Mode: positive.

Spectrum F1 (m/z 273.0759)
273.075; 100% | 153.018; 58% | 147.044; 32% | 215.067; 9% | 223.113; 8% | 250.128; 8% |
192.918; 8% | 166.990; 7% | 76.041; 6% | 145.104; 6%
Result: Ion C15H13O5+, likely [M+H]+ of C15H12O5; structure open. Retention time: 255 s.
Possible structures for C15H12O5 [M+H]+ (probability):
  Naringenin chalcone, O=C(C=Cc1ccc(O)cc1)c1c(O)cc(O)cc1O, p=0.26
  not listed, p=0.74
Peaks:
  273.075 C15H13O5+ (precursor)
  153.018 C7H5O4+
  147.044 C9H7O2+

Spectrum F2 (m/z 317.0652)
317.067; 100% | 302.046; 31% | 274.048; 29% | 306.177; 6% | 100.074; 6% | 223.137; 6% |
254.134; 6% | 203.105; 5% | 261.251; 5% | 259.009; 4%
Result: Ion formula probably C16H13O7+. Retention time: 237 s.

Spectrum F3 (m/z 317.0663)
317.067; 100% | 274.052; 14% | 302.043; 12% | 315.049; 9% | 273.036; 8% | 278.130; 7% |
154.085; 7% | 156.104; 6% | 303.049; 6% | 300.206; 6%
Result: Ion formula probably C16H13O7+. Retention time: 240 s.

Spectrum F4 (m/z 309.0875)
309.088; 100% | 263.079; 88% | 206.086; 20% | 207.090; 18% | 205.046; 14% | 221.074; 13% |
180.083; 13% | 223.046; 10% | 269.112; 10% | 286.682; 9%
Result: Ion C17H13N2O4+, likely [M+H]+ of C17H12N2O4; structure open. This scan alone may not settle the call. Retention time: 233 s.
Possible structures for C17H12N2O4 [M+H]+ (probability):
  Flazin, O=C(O)c1cc2c([nH]c3ccccc32)c(-c2ccc(CO)o2)n1, p=0.34
  not listed, p=0.66
Peaks:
  309.088 C17H13N2O4+ (precursor)
  263.079 C16H11N2O2+ (CH2O2 lost)
  207.090 C14H11N2+

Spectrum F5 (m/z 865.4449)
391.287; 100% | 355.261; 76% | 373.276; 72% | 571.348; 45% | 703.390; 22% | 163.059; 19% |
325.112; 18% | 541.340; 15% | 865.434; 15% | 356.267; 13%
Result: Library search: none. Formula: undetermined. Precursor loses C6H10O5 to 703.390, C12H20O10 to 541.340. Retention time: 261 s.

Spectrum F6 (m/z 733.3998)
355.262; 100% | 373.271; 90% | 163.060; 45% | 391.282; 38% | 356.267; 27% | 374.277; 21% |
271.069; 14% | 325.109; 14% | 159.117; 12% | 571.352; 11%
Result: Ion formula probably C36H61O15+. Retention time: 257 s.
Possible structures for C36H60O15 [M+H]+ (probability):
  CC(CCC(=O)O)C1CCC2C3C(OC4OC(CO)C(O)C(O)C4O)CC4CC(O)CCC4(C)C3CC(OC3OC(CO)C(O)C(O)C3O)C12C, p=0.13
  not listed, p=0.87
Peaks:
  571.352 C30H51O10+
  391.282 C24H39O4+
  373.271 C24H37O3+
  355.262 C24H35O2+
  163.060 C6H11O5+
  159.117 C12H15+

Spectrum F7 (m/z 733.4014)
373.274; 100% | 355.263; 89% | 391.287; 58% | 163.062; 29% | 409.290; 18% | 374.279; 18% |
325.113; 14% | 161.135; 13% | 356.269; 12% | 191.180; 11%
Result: Ion formula probably C36H61O15+. Retention time: 258 s.
Peaks:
  391.287 C24H39O4+
  373.274 C24H37O3+
  355.263 C24H35O2+
  325.113 C12H21O10+
  191.180 C14H23+
  163.062 C6H11O5+

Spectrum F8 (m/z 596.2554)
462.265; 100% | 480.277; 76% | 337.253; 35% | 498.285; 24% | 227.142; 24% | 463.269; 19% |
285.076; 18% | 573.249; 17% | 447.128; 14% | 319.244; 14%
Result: [M+H]+ of C26H45NO10S2; a weak lead is 3-Sulfocholyltaurine, CC(CCC(=O)NCCS(=O)(=O)O)C1CCC2C3C(O)CC4CC(OS(=O)(=O)O)CCC4(C)C3CC(O)C12C or something close to it. Likely class: Steroids and steroid derivatives. Retention time: 234 s.
Possible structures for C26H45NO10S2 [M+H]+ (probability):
  3-Sulfocholyltaurine, CC(CCC(=O)NCCS(=O)(=O)O)C1CCC2C3C(O)CC4CC(OS(=O)(=O)O)CCC4(C)C3CC(O)C12C, p=0.39
  CC(CCC(=O)NCCS(=O)(=O)O)C1CCC2C3C(OS(=O)(=O)O)CC4CC(O)CCC4(C)C3CC(O)C12C, p=0.07
  not listed, p=0.54
Peaks:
  498.285 C26H44NO6S+ (H2O4S lost)
  447.128 C19H27O10S+
  227.142 C16H19O+

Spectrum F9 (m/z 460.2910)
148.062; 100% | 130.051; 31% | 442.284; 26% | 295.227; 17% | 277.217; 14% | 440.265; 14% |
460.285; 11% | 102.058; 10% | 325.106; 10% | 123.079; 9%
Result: Ion formula probably C23H42NO8+. This scan alone may not settle the call. Retention time: 256 s.
Peaks:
  460.285 C23H42NO8+ (precursor)
  442.284 C23H40NO7+ (H2O lost)
  295.227 C18H31O3+
  277.217 C18H29O2+
  148.062 C5H10NO4+
  130.051 C5H8NO3+

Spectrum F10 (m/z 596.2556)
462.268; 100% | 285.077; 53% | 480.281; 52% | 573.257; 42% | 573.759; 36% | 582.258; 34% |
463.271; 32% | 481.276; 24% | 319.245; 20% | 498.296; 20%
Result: Ion C26H46NO10S2+, likely [M+H]+ of C26H45NO10S2; structure open. Retention time: 232 s.
Possible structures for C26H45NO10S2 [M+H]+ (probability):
  3-Sulfocholyltaurine, CC(CCC(=O)NCCS(=O)(=O)O)C1CCC2C3C(O)CC4CC(OS(=O)(=O)O)CCC4(C)C3CC(O)C12C, p=0.28
  CC(CCC(=O)NCCS(=O)(=O)O)C1CCC2C3C(OS(=O)(=O)O)CC4CC(O)CCC4(C)C3CC(O)C12C, p=0.05
  not listed, p=0.67
Peaks:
  481.276 C26H41O8+

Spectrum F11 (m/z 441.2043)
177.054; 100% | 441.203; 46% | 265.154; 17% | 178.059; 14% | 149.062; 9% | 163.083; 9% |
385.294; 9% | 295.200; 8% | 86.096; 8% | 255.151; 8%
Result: [M+H]+ of C24H28N2O6; probably Diferuloyl putrescine, COc1cc(C=CC(=O)NCCCCNC(=O)C=Cc2ccc(O)c(OC)c2)ccc1O or a near isomer. Likely class: Cinnamic acids and derivatives. Retention time: 235 s.
Possible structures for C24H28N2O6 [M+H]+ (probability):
  Diferuloyl putrescine, COc1cc(C=CC(=O)NCCCCNC(=O)C=Cc2ccc(O)c(OC)c2)ccc1O, p=0.32
  COc1ccc(C=CC(=O)NCCCCNC(=O)C=Cc2ccc(OC)c(O)c2)cc1O, p=0.09
  not listed, p=0.59
Peaks:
  441.203 C24H29N2O6+ (precursor)
  265.154 C14H21N2O3+
  255.151 C16H19N2O+
  177.054 C10H9O3+
  86.096 C5H12N+

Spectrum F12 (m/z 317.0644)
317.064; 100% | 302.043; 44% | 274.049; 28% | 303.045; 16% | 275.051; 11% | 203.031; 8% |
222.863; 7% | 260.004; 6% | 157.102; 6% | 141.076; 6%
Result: Ion formula C16H13O7+; adduct and structure open. Retention time: 238 s.

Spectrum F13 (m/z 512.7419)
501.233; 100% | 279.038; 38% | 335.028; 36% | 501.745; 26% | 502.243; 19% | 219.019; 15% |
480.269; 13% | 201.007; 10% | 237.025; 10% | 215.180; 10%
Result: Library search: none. Formula: undetermined. Retention time: 246 s.

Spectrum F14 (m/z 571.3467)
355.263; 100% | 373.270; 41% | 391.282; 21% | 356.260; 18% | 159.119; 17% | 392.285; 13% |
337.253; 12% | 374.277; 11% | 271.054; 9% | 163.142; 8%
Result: Ion formula C30H51O10+; adduct and structure open. Much of the strong signal is not assigned to this ion. Retention time: 261 s.

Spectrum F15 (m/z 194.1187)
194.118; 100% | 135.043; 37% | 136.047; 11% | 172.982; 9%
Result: Ion formula probably C11H16NO2+. Retention time: 248 s.
Peaks:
  194.118 C11H16NO2+ (precursor)
  135.043 C8H7O2+ (C3H9N lost)

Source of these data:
Species: Mus musculus
Mass spectrometer: maXis
Treatment: normal chow diet
Strain: C57Bl/6
Extract: ethanol-water (9:1)
Antibiotics: none
Material: feces
Method: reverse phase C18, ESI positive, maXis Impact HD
Time: 6 months
Health: NASH, HCC
Title: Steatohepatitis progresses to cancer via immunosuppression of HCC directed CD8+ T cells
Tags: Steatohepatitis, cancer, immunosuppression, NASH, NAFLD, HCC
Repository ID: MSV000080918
